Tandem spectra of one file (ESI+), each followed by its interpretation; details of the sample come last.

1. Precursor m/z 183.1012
67.0542	6	C5H7+
95.0489	11	C6H7O+ (loss of C4H8O2)
97.0282	9	C5H5O2+ (loss of C5H10O)
111.0438	9	C6H7O2+ (loss of C4H8O)
113.9634	30
119.0853	7	C9H11+ (loss of CH2O2 + H2O)
123.0437	21	C7H7O2+ (loss of C3H8O)
123.0800	7	C8H11O+ (loss of C2H4O2)
125.0594	14	C7H9O2+ (loss of C3H6O)
131.9740	14
137.0958	6	C9H13O+ (loss of CH2O2)
139.0751	16	C8H11O2+ (loss of C2H4O)
141.0543	20	C7H9O3+ (loss of C3H6)
141.9583	8
159.9687	11
165.0906	22	C10H13O2+ (loss of H2O)
167.0699	9	C9H11O3+ (loss of CH4)
183.1012	100	C10H15O3+ (precursor)
ID: Ion C10H15O3+, likely [M+H]+ of C10H14O3; structure open. Confidence 0.86. It comes off at 2.5 min.

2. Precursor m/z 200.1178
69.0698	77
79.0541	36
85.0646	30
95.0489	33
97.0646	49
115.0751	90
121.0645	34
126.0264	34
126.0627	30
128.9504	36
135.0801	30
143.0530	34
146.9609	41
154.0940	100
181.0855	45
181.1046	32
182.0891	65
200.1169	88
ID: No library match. No formula scored well. Fragments with one fitting formula: 135.0801 C9H11O+, 121.0645 C8H9O+, 79.0541 C6H7+. It comes off at 2.5 min.

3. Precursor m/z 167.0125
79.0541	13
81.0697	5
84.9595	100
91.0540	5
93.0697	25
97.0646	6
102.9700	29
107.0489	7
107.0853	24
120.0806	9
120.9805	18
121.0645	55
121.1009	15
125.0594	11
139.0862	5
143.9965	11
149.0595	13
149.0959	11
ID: Reads as inorganic or metal-containing ion. This scan alone may not settle the call. Confidence 0.78. It comes off at 2.5 min.

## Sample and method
Organism: Alternaria
Mass spectrometer: Q Exactive
Preparation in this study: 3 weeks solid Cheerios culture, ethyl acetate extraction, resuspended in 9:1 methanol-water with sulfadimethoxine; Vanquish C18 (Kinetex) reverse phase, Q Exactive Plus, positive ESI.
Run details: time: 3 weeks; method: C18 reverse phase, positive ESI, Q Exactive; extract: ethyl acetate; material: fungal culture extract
Title: Chemical and Genetic Fungal Diversity
Keywords: LCMS, ALTERNARIA
